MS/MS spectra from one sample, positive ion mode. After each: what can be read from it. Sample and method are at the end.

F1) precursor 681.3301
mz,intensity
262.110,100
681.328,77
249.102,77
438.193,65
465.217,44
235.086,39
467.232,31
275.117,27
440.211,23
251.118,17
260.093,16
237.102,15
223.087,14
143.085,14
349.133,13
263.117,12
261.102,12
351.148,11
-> Fragments with one fitting formula: 143.085 C11H11+. No confident formula. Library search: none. Eluted at 5.9 min.

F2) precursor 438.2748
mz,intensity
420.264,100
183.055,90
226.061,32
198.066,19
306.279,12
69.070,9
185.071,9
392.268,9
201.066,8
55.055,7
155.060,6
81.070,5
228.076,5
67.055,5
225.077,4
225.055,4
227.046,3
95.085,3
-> Best ion formula, uncertain: C26H36N3O3+. Estimated probability 0.76. Eluted at 5.9 min.

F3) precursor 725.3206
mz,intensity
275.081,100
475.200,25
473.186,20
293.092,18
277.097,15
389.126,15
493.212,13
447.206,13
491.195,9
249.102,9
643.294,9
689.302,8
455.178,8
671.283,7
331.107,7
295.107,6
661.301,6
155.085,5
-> Ranked ion formulas (unconfirmed): C37H49N4O9S+, score 0.25. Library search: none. Eluted at 6.0 min.

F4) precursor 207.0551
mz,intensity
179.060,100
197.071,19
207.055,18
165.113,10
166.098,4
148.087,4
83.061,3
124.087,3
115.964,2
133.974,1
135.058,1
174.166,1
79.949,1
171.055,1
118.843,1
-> Mass differences fit CO to 179.060. Likely phenazine-1-carboxylic acid, O=C(O)c1cccc2nc3ccccc3nc12 (C13H8N2O2, [M+H-H2O]+). Class: Diazanaphthalenes. This scan alone may not settle the call. Estimated probability 0.81. Eluted at 6.3 min.
Structure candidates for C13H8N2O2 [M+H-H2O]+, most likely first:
phenazine-1-carboxylic acid, O=C(O)c1cccc2nc3ccccc3nc12: 0.81
phenazin-1-yl formate, O=COc1cccc2nc3ccccc3nc12: 0.07
not listed: 0.12

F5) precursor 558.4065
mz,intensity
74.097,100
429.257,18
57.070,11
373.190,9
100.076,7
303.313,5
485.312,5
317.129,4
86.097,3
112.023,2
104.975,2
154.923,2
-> Fragments with one fitting formula: 100.076 C5H10NO+, 74.097 C4H12N+, 57.070 C4H9+. Ranked ion formulas (unconfirmed): C34H57NO3P+, score 0.17. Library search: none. Eluted at 6.3 min.

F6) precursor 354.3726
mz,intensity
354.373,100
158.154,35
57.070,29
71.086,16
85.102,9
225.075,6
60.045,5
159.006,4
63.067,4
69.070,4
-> Main product ions: 158.154 C9H20NO+, 57.070 C4H9+. Likely formula C23H47NO ([M+H]+, ion C23H48NO+). Estimated probability 0.85. Eluted at 6.5 min.

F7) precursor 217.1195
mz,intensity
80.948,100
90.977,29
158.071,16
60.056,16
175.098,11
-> Best ion formula, uncertain: C10H13N6+. This spectrum alone may not be enough to confirm it. Much of the strong signal is not assigned to this ion. Eluted at 6.5 min.

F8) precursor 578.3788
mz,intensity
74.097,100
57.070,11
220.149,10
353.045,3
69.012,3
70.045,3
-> Fragments with one fitting formula: 74.097 C4H12N+, 57.070 C4H9+. No confident formula. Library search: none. Eluted at 6.5 min.

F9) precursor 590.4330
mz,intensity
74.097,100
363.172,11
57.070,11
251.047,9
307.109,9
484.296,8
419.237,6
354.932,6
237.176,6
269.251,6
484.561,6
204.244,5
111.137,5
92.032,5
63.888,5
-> Fragments with one fitting formula: 74.097 C4H12N+, 57.070 C4H9+. No confident formula. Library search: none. Eluted at 6.6 min.

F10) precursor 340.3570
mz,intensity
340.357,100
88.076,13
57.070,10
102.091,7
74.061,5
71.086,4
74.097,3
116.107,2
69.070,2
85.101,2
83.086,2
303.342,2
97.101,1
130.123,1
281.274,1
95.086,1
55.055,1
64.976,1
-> [M+H]+ of C22H45NO; a weak lead is Docosanamide, CCCCCCCCCCCCCCCCCCCCCC(N)=O or something close to it. Estimated probability 0.64. Eluted at 6.7 min.
Structure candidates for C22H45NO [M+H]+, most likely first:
Docosanamide, CCCCCCCCCCCCCCCCCCCCCC(N)=O: 0.64
not listed: 0.36

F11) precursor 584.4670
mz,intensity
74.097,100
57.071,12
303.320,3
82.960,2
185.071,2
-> Fragments with one fitting formula: 74.097 C4H12N+. Ranked ion formulas (unconfirmed): C37H62NO4+, score 0.54. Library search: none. Eluted at 6.7 min.

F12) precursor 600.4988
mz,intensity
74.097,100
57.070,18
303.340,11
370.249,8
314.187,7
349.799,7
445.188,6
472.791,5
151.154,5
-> Fragments with one fitting formula: 74.097 C4H12N+. Ranked ion formulas (unconfirmed): C38H66NO4+, score 0.44. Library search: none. Eluted at 7.2 min.

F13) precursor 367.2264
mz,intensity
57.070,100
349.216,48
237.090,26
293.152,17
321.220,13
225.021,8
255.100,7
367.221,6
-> Mass differences fit H2O to 349.216. Best ion formula, uncertain: C24H31O3+. Another ion of the same compound would help confirm this. Estimated probability 0.79. Eluted at 7.4 min.

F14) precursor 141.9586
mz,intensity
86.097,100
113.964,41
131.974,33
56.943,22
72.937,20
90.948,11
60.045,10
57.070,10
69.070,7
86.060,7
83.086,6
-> Reads as inorganic or metal-containing ion. Estimated probability 0.80. Eluted at 10.0 min.

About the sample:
Organisms in the study include: Pseudomonas fluorescens CHA0, Pseudomonas donghuensis, Pseudomonas chlororaphis
Acquired on: Q Exactive HF
Preparation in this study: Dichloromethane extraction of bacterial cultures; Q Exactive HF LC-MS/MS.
Extract: dichloromethane
Project: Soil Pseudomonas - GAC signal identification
